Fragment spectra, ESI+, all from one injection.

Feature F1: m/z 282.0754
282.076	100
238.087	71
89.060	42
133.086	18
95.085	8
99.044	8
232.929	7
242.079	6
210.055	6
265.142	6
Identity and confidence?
Tentative composition C16H12NO4+. RT = 1.4 min

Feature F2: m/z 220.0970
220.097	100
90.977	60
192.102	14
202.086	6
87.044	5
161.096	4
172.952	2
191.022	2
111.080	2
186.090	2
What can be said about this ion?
Tentative composition C12H14NO3+. This scan alone may not settle the call. RT = 1.3 min

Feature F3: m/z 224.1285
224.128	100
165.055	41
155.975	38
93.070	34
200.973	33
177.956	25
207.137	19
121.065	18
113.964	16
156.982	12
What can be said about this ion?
Ion formula C12H18NO3+; adduct and structure open. This scan alone may not settle the call. RT = 1.3 min

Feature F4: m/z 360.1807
163.075	100	C10H11O2+
105.034	40	C7H5O+
149.060	29	C9H9O2+
164.079	5
74.097	4
83.995	4
Identity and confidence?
Tentatively Di(propylene glycol) dibenzoate, CC(COCC(C)OC(=O)c1ccccc1)OC(=O)c1ccccc1 (C20H22O5, [M+NH4]+). Likely class: Benzene and substituted derivatives. RT = 1.3 min.
Ranked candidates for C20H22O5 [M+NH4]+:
0.61 Di(propylene glycol) dibenzoate, CC(COCC(C)OC(=O)c1ccccc1)OC(=O)c1ccccc1
0.14 2-(2-benzoyloxypropoxy)propyl benzoate, CC(COC(=O)c1ccccc1)OCC(C)OC(=O)c1ccccc1
0.06 2-(1-benzoyloxypropan-2-yloxy)propyl benzoate, CC(COC(=O)c1ccccc1)OC(C)COC(=O)c1ccccc1
0.04 3-(3-benzoyloxypropoxy)propyl benzoate, O=C(OCCCOCCCOC(=O)c1ccccc1)c1ccccc1
0.15 not listed

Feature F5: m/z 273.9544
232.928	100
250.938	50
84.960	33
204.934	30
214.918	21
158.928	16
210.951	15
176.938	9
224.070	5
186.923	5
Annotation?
Likely inorganic or metal-containing ion. RT = 1.4 min

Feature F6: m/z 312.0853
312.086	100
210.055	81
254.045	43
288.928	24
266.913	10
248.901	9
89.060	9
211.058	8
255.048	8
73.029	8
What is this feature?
Tentative composition C12H15N4O4S+. What was isolated is the M+1 isotope of that ion. RT = 1.4 min

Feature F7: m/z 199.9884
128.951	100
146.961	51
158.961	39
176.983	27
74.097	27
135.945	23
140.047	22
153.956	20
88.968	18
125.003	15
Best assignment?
Likely inorganic or metal-containing ion. RT = 1.3 min

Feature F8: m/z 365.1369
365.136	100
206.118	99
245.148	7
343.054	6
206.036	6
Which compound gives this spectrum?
Ion formula C20H22NaO5+; adduct and structure open. Another ion of the same compound would help confirm this. RT = 1.4 min

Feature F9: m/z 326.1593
326.160	100	precursor
308.148	20	C16H22NO5+ (H2O lost)
89.060	15	C4H9O2+
98.984	8
133.086	7	C6H13O3+
262.144	6	C15H20NO3+ (CH2O2 + H2O lost)
87.044	5	C4H7O2+
Annotation?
Likely formula C16H23NO6 ([M+H]+, ion C16H24NO6+). RT = 1.3 min

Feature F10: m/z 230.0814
212.071	100	C13H10NO2+ (H2O lost)
230.081	63	precursor
213.074	13
164.983	10
186.055	8	C11H8NO2+ (C2H4O lost)
156.011	4
109.101	3
95.085	3
97.065	3
81.070	2
Identity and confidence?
Tentative composition C13H12NO3+. RT = 1.4 min

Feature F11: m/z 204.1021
204.102	100	precursor
176.107	20	C11H14NO+ (CO lost)
163.941	3
177.111	2
128.951	2
139.982	2
60.045	2	C2H6NO+
126.055	1	C6H8NO2+ (C6H6 lost)
181.951	1
123.080	1	C8H11O+ (C4H3NO lost)
Annotation?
Tentative composition C12H14NO2+. RT = 1.3 min

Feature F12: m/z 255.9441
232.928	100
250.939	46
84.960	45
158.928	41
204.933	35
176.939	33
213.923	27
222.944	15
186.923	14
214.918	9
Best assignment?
Likely inorganic or metal-containing ion. RT = 1.4 min

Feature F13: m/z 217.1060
217.106	100	precursor
194.943	98
173.081	44	C8H13O4+ (C2H4O lost)
155.071	42	C8H11O3+ (C2H6O2 lost)
111.044	30	C6H7O2+
105.034	17	C7H5O+
55.055	9	C4H7+
193.947	8
101.060	7	C5H9O2+
83.049	6	C5H7O+
Annotation?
Tentative composition C10H17O5+. This spectrum alone may not be enough to confirm it. RT = 1.3 min

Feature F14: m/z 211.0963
149.060	100	C9H9O2+ (C2H6O2 lost)
105.034	55	C7H5O+
150.063	10
106.037	5
211.095	3	precursor
99.044	2
109.101	2
168.077	2
95.049	2
56.965	2
Best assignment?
Tentatively 2-(2-Hydroxyethoxy)ethyl benzoate, O=C(OCCOCCO)c1ccccc1 (C11H14O4, [M+H]+). Likely class: Benzene and substituted derivatives. RT = 1.4 min.
Ranked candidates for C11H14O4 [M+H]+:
0.62 2-(2-Hydroxyethoxy)ethyl benzoate, O=C(OCCOCCO)c1ccccc1
0.38 not listed

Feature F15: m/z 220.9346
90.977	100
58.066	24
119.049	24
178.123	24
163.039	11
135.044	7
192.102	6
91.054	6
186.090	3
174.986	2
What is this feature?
No annotation. RT = 1.4 min

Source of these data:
Sample origin: Homo sapiens
Acquired on: Q Exactive
Sample metadata: method: C18 reverse phase, positive ESI, Q Exactive; extract: ethanol-water (9:1)
Tags: SEED, untargeted metabolomics, fecal
Repository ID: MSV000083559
